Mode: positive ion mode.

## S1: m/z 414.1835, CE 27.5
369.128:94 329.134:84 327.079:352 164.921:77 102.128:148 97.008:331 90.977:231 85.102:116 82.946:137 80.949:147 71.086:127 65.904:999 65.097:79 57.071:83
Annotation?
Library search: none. Formula: undetermined. Small ions: 102.128 C6H16N+, 85.102 C6H13+. The spectrum may be mixed. tR 193 s.

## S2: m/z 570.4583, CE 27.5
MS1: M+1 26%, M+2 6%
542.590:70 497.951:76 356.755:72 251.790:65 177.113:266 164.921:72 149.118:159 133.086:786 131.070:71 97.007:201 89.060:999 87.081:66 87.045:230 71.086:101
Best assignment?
Likely formula C29H60O9 ([M+NH4]+, ion C29H64NO9+). Likely class: Organooxygen compounds. (p = 0.90). tR 189 s.
Structure candidates for C29H60O9 [M+NH4]+, most likely first: CCCCCCCCCCCCCOCCOCCOCCOCCOCCOCCOCCOCCO, p=0.17; CCCCCCCCCCCC(C)OCCOCCOCCOCCOCCOCCOCCOCCO, p=0.10; CCCCCCCCCCOCCOCCOCCOCCOCCOCCOCCOCCOC(C)C, p=0.05; CC(C)CCCCCCCCCCOCCOCCOCCOCCOCCOCCOCCOCCO, p=0.03; something else, p=0.65
Annotated peaks: 177.113: C8H17O4+; 149.118: C7H17O3+; 133.086: C6H13O3+; 131.070: C6H11O3+; 89.060: C4H9O2+; 87.081: C5H11O+; 87.045: C4H7O2+; 71.086: C5H11+

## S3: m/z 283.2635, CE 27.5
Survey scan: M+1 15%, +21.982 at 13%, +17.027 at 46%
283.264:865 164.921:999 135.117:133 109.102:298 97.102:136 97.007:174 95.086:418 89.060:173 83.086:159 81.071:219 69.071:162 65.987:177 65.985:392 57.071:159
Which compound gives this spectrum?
Likely formula C18H34O2 ([M+H]+, ion C18H35O2+). (p = 0.90). tR 189 s.
Annotated peaks: 283.264: C18H35O2+ precursor; 135.117: C10H15+; 109.102: C8H13+; 97.102: C7H13+; 95.086: C7H11+; 83.086: C6H11+; 81.071: C6H9+; 69.071: C5H9+; 57.071: C4H9+

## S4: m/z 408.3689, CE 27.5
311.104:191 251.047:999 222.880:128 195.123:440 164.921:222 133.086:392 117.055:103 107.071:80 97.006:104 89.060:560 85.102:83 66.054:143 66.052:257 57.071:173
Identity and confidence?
Tentative composition C22H50NO5+. Some main peaks are unassigned, so the spectrum may be mixed. The spectrum may be mixed. tR 188 s.

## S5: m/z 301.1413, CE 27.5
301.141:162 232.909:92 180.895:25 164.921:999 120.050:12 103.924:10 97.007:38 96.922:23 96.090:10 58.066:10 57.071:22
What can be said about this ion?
The ion is C16H22NaO4+. This ion alone may not settle the call. Some main peaks are unassigned, so the spectrum may be mixed. The spectrum may be mixed. tR 192 s.

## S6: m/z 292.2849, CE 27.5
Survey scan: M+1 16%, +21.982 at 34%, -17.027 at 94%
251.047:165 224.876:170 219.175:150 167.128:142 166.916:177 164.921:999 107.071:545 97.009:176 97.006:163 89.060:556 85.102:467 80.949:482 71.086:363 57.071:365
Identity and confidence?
Likely formula C16H34O3 ([M+NH4]+, ion C16H38NO3+). Some main peaks are unassigned, so the spectrum may be mixed. tR 190 s.

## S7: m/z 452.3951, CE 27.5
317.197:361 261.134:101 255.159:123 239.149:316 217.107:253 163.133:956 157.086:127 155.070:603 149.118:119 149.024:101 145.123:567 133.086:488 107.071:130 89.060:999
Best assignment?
Likely formula C24H50O6 ([M+NH4]+, ion C24H54NO6+). (p = 0.78) The spectrum may be mixed. tR 192 s.
Structure candidates for C24H50O6 [M+NH4]+, most likely first: CCCCCCCCCCCCCCOCCOCCOCCOCCOCCO, p=0.19; CCCCCCCCCCOCCOCCOCCOCCOCCOCCCC, p=0.09; something else, p=0.72
Annotated peaks: 239.149: C10H23O6+; 163.133: C8H19O3+; 157.086: C8H13O3+; 155.070: C8H11O3+; 149.118: C7H17O3+; 145.123: C8H17O2+; 107.071: C4H11O3+

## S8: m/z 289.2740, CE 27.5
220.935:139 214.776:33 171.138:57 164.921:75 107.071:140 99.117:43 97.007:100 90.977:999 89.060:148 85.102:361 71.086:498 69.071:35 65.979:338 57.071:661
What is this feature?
Likely formula C17H36O3 ([M+H]+, ion C17H37O3+). Likely class: Organooxygen compounds. (p = 0.96) The spectrum may be mixed. tR 182 s.
Structure candidates for C17H36O3 [M+H]+, most likely first: 2-(2-tridecoxyethoxy)ethanol, CCCCCCCCCCCCCOCCOCCO, p=0.30; 2-[2-(11-methyldodecoxy)ethoxy]ethanol, CC(C)CCCCCCCCCCOCCOCCO, p=0.04; something else, p=0.66
Annotated peaks: 107.071: C4H11O3+; 99.117: C7H15+; 85.102: C6H13+; 71.086: C5H11+; 57.071: C4H9+

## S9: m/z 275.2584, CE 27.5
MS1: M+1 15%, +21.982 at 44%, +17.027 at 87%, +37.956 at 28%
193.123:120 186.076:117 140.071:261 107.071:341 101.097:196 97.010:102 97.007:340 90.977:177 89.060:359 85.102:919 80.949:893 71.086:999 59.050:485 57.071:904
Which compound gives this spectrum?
[M+H]+ of C16H34O3; a weak lead is 2-(2-dodecoxyethoxy)ethanol, CCCCCCCCCCCCOCCOCCO or something close to it. Likely class: Organooxygen compounds. (p = 0.60). tR 193 s.
Structure candidates for C16H34O3 [M+H]+, most likely first: 2-(2-dodecoxyethoxy)ethanol, CCCCCCCCCCCCOCCOCCO, p=0.60; something else, p=0.40
Annotated peaks: 107.071: C4H11O3+; 101.097: C6H13O+; 85.102: C6H13+; 71.086: C5H11+; 59.050: C3H7O+; 57.071: C4H9+

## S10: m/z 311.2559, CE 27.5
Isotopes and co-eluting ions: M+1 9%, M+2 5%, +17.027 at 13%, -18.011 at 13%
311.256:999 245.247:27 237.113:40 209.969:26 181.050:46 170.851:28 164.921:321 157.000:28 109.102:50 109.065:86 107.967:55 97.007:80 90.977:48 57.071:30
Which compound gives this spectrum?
The ion is C17H36NaO3+. This ion alone may not settle the call. tR 190 s.

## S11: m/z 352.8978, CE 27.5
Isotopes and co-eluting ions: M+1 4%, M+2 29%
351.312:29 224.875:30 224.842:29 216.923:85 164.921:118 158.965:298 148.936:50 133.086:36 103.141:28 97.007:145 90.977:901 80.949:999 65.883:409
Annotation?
Likely inorganic or metal-containing ion. (p = 0.80). tR 193 s.

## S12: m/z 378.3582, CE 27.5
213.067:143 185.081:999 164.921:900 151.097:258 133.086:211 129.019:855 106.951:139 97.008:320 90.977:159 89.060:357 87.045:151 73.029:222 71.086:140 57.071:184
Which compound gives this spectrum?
Tentative composition C21H48NO4+. The spectrum may be mixed. tR 189 s.

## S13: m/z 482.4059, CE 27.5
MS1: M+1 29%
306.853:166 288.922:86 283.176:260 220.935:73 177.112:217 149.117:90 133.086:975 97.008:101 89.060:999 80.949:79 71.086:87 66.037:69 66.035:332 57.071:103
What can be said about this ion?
Likely formula C25H52O7 ([M+NH4]+, ion C25H56NO7+). Likely class: Organooxygen compounds. (p = 0.86). tR 189 s.
Structure candidates for C25H52O7 [M+NH4]+, most likely first: CCCCCCCCCCCCCOCCOCCOCCOCCOCCOCCO, p=0.27; CCCCCCCCCCCC(C)OCCOCCOCCOCCOCCOCCO (in silico), p=0.08; something else, p=0.65
Annotated peaks: 283.176: C12H27O7+; 149.117: C7H17O3+; 71.086: C5H11+; 57.071: C4H9+

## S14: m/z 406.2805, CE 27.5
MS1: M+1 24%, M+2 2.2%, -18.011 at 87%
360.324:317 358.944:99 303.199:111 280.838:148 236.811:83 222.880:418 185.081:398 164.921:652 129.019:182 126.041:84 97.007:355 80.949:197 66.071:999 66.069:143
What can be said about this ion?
Tentative composition C20H40NO7+. The call may need more than this one scan. Some main peaks are unassigned, so the spectrum may be mixed. tR 181 s.

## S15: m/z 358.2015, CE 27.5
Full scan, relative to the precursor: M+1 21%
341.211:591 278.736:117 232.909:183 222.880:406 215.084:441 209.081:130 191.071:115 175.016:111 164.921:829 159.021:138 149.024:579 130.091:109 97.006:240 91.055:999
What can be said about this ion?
Tentative composition C21H28NO4+. The call may need more than this one scan. Some main peaks are unassigned, so the spectrum may be mixed. tR 194 s.

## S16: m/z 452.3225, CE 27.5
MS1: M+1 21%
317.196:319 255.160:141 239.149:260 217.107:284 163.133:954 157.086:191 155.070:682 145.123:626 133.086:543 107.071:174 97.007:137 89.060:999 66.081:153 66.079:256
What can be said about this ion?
Likely Bis[2-(2-butoxyethoxy)ethyl] hexandioate, CCCCOCCOCCOC(=O)CCCCC(=O)OCCOCCOCCCC (C22H42O8, [M+NH4]+). (p = 0.71). tR 187 s.
Structure candidates for C22H42O8 [M+NH4]+, most likely first: Bis[2-(2-butoxyethoxy)ethyl] hexandioate, CCCCOCCOCCOC(=O)CCCCC(=O)OCCOCCOCCCC, p=0.71; something else, p=0.29
Annotated peaks: 239.149: C10H23O6+; 217.107: C10H17O5+; 163.133: C8H19O3+ (*OCCOCCOCCCC); 157.086: C8H13O3+; 155.070: C8H11O3+; 145.123: C8H17O2+ (*CCOCCOCCCC); 133.086: C6H13O3+; 107.071: C4H11O3+; 89.060: C4H9O2+

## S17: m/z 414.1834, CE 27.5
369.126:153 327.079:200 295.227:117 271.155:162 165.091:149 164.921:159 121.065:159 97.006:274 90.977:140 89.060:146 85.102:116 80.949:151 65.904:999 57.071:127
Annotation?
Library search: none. Formula: undetermined. Small ions: 165.091 C10H13O2+, 121.065 C8H9O+, 89.060 C4H9O2+. The spectrum may be mixed. tR 181 s.

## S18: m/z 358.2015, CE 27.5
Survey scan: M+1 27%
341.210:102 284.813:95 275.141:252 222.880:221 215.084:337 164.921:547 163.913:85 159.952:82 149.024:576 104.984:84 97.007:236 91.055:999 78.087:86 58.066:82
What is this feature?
Tentative composition C21H28NO4+. The call may need more than this one scan. tR 183 s.

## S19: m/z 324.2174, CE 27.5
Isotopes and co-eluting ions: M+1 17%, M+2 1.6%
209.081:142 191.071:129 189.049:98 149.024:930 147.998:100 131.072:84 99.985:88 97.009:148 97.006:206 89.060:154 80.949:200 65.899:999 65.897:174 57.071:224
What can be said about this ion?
The ion is C18H30NO4+. A better scan would help confirm this. tR 183 s.

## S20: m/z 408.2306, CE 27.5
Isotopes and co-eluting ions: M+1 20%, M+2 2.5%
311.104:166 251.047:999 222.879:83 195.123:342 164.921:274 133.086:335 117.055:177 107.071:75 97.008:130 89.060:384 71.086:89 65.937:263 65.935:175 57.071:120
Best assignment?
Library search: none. Formula: undetermined. Small ions: 133.086 C6H13O3+, 117.055 C5H9O3+, 107.071 C4H11O3+, 89.060 C4H9O2+. Commonly read as 133.086 (polyethylene glycol unit), 89.060 (polyethylene glycol unit), though other structures fit. tR 184 s.

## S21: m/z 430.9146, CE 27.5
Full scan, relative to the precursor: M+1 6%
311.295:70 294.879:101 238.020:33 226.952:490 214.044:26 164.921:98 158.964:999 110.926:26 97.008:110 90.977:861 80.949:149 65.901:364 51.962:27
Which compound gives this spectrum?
Probably not a sample metabolite as such: salt cluster ion, C6H6O12Na7+. (p = 0.84). tR 184 s.

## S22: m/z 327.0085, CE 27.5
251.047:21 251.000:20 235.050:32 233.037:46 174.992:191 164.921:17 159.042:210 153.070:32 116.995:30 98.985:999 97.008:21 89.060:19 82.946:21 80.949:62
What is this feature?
Tentative composition C9H19Cl3O4P+. The spectrum may be mixed. tR 188 s.

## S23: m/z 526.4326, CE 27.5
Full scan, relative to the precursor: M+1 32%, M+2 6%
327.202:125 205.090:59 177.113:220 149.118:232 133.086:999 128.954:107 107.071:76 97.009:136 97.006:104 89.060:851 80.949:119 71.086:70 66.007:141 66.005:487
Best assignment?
Likely formula C27H56O8 ([M+NH4]+, ion C27H60NO8+). Likely class: Organooxygen compounds. (p = 0.88). tR 184 s.
Structure candidates for C27H56O8 [M+NH4]+, most likely first: CCCCCCCCCCCCCOCCOCCOCCOCCOCCOCCOCCO, p=0.27; CC(C)CCCCCCCCCCOCCOCCOCCOCCOCCOCCOCCO, p=0.07; CCCCCCCCCCCC(C)OCCOCCOCCOCCOCCOCCOCCO (in silico), p=0.04; something else, p=0.62
Annotated peaks: 327.202: C14H31O8+; 149.118: C7H17O3+; 107.071: C4H11O3+; 71.086: C5H11+

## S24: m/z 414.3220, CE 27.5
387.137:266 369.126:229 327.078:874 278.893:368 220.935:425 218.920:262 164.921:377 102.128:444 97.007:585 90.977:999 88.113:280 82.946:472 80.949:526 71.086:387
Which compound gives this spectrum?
Tentative composition C23H44NO5+. Some main peaks are unassigned, so the spectrum may be mixed. The spectrum may be mixed. tR 191 s.

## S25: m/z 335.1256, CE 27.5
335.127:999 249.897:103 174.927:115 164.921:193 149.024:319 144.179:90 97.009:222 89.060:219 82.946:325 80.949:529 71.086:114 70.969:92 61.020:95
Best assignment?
The ion is C19H20NaO4+. This ion alone may not settle the call. The spectrum may be mixed. tR 190 s.

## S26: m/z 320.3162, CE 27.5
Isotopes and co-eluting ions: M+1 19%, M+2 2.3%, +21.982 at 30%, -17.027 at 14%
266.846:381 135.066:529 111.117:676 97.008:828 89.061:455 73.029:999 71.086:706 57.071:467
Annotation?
[M+NH4]+ of C18H38O3; a weak lead is 2-(2-tetradecoxyethoxy)ethanol, CCCCCCCCCCCCCCOCCOCCO or something close to it. A better scan would help confirm this. (p = 0.50). tR 188 s.
Structure candidates for C18H38O3 [M+NH4]+, most likely first: 2-(2-tetradecoxyethoxy)ethanol, CCCCCCCCCCCCCCOCCOCCO, p=0.50; something else, p=0.50
Annotated peaks: 111.117: C8H15+; 73.029: C3H5O2+; 71.086: C5H11+; 57.071: C4H9+

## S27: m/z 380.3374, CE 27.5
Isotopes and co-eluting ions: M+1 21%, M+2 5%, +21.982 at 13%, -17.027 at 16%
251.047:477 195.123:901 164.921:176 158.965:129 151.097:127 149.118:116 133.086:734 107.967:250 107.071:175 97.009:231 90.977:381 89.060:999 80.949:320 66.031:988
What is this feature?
The ion is C20H46NO5+. A better scan would help confirm this. tR 182 s.

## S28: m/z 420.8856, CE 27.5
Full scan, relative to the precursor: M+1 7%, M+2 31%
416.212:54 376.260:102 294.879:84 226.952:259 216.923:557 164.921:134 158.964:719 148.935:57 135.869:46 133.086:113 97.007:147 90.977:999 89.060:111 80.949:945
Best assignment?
Likely inorganic or metal-containing ion. (p = 0.80). tR 187 s.

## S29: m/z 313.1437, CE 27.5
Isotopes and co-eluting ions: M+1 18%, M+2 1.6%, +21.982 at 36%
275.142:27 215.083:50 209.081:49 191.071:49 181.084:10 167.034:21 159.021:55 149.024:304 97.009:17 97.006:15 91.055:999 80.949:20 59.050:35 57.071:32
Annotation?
Likely Benzyl butyl phthalate, CCCCOC(=O)c1ccccc1C(=O)OCc1ccccc1 or a close isomer (C19H20O4, [M+H]+). Likely class: Benzene and substituted derivatives. (p = 0.83). tR 186 s.
Structure candidates for C19H20O4 [M+H]+, most likely first: Benzyl butyl phthalate, CCCCOC(=O)c1ccccc1C(=O)OCc1ccccc1, p=0.83; something else, p=0.17
Annotated peaks: 209.081: C11H13O4+; 191.071: C11H11O3+; 149.024: C8H5O3+; 91.055: C7H7+

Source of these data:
Organism: Homo sapiens
MS platform: Thermo Q Exactive Orbitrap
Sample: extract: hexane phase; strain: TERT-hWA; method: hexane phase; reversed phase C18; positive mode; material: Adipocyte spheroids; treatment: adipogenic differentiation cocktail; time: day 0
Study: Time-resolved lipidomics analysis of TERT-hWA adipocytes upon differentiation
